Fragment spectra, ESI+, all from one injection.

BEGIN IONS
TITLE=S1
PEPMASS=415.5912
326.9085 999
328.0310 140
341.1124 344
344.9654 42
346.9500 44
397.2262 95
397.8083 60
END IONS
Reads as inorganic or metal-containing ion. Estimated probability 0.65. Retention 2049 s.

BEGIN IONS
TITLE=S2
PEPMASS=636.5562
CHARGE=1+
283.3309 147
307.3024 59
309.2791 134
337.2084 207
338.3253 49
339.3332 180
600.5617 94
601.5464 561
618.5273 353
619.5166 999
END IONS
Tentative composition C39H74NO5+. This scan alone may not settle the call. Retention 829 s.

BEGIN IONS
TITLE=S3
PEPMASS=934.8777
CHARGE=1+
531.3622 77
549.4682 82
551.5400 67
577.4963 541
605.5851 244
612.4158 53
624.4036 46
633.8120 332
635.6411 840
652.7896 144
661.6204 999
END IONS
Ion formula C59H116NO6+; adduct and structure open. Retention 1608 s.

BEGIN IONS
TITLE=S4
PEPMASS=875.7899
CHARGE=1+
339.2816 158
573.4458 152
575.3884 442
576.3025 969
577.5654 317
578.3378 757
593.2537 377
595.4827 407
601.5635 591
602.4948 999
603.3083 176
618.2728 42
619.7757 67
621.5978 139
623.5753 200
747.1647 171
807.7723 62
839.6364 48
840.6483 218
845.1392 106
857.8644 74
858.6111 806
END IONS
Tentative composition C55H104NO6+. What was isolated is the M+1 isotope of that ion. Retention 1795 s.

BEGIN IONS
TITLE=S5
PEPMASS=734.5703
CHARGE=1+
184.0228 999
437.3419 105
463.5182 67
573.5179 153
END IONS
Tentative composition C40H81NO8P+. This scan alone may not settle the call. Estimated probability 0.77. Retention 1091 s.

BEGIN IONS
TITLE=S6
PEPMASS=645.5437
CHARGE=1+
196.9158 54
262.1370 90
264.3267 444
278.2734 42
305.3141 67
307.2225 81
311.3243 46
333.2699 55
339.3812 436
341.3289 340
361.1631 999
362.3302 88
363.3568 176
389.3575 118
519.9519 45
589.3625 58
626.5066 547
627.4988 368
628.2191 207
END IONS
Tentative composition C41H73O5+. This ion alone may not settle the call. Some main peaks are unassigned, so the spectrum may be mixed. Retention 1070 s.

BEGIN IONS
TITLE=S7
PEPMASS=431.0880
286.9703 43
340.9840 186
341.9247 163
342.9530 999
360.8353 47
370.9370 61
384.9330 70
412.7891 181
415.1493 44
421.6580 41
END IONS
Reads as inorganic or metal-containing ion. Estimated probability 0.65. Retention 1903 s.

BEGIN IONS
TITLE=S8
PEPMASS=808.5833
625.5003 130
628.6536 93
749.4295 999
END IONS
Tentative composition C46H83NO8P+. Some main peaks are unassigned, so the spectrum may be mixed. Retention 1028 s.

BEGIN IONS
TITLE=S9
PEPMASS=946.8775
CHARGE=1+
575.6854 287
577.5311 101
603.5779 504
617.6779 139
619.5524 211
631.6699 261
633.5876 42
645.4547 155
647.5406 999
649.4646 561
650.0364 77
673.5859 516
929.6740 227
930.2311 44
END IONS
Tentative composition C60H116NO6+. This scan alone may not settle the call. Some main peaks are unassigned, so the spectrum may be mixed. Retention 1596 s.

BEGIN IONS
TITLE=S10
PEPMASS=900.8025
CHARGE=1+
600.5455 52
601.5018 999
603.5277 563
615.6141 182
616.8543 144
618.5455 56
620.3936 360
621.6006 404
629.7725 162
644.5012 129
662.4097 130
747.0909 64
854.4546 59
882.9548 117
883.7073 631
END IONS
Tentative composition C57H106NO6+. Estimated probability 0.77. Retention 1631 s.

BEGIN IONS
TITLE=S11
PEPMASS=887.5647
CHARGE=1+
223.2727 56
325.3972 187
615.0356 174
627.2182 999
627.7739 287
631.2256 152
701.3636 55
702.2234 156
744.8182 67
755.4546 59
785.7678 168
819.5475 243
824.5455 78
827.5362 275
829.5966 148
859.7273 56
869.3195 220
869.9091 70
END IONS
Tentative composition C47H84O13P+. This ion alone may not settle the call. Some main peaks are unassigned, so the spectrum may be mixed. Retention 660 s.

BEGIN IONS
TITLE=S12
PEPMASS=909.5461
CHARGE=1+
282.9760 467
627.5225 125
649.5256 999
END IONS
Tentative composition C49H82O13P+. Estimated probability 0.55. Retention 544 s.

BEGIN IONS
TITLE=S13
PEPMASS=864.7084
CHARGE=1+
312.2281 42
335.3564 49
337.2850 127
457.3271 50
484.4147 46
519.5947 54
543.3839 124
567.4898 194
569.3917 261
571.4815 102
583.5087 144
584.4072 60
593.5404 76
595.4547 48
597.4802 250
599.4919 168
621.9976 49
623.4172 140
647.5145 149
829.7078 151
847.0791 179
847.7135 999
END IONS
Tentative composition C55H94NO6+. Some main peaks are unassigned, so the spectrum may be mixed. Retention 1122 s.

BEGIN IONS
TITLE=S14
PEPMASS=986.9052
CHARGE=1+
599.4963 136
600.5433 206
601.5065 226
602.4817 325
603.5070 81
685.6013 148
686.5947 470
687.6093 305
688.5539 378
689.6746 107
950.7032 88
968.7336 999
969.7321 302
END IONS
Tentative composition C63H120NO6+. This scan alone may not settle the call. Some main peaks are unassigned, so the spectrum may be mixed. Retention 1574 s.

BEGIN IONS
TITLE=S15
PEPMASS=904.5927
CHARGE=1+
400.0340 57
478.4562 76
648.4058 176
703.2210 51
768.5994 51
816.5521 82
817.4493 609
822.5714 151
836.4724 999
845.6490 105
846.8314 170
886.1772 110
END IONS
Tentative composition C47H87NO13P+. Some main peaks are unassigned, so the spectrum may be mixed. Retention 778 s.

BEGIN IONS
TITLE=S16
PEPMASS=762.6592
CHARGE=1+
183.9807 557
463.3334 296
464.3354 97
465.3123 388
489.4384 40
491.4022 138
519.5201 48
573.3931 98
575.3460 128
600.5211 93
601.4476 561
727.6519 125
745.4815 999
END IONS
Tentative composition C47H88NO6+. Some main peaks are unassigned, so the spectrum may be mixed. Retention 1125 s.

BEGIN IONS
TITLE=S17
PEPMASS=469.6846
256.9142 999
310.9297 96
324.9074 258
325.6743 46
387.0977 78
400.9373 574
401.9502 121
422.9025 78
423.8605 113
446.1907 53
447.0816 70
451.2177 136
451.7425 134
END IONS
Reads as inorganic or metal-containing ion. Estimated probability 0.65. Retention 1910 s.

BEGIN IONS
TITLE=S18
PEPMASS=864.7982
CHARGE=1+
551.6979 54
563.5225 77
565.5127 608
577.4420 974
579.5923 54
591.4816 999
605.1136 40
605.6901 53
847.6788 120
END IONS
Tentative composition C54H106NO6+. Some main peaks are unassigned, so the spectrum may be mixed. Retention 1481 s.

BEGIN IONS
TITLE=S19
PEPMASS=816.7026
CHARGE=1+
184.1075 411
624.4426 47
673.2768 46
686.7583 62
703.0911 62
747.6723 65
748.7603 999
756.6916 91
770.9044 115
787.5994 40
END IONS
Tentative composition C47H96N2O6P+. What was isolated is the M+1 isotope of that ion. Retention 1860 s.

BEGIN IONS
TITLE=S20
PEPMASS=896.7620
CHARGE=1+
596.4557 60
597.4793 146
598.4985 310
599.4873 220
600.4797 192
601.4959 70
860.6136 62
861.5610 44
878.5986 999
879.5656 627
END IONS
Tentative composition C57H102NO6+. Some main peaks are unassigned, so the spectrum may be mixed. Retention 1214 s.

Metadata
Source: Mus musculus
MS platform: LTQ-FT Thermo Scientific
Preparation in this study: Lipid droplets isolated from mouse liver, lipids extracted, diluted 1:50 for TG and 1:3 for phospholipids; reverse-phase C18 UHPLC (Hypersil GOLD) with positive ESI on LTQ-FT Ultra.
Material: hepatocyte lipid droplets
Method: TG positive mode LC-MS, LTQ ion trap
Treatment: fasted, normal chow diet
Genotype: wild type
Study: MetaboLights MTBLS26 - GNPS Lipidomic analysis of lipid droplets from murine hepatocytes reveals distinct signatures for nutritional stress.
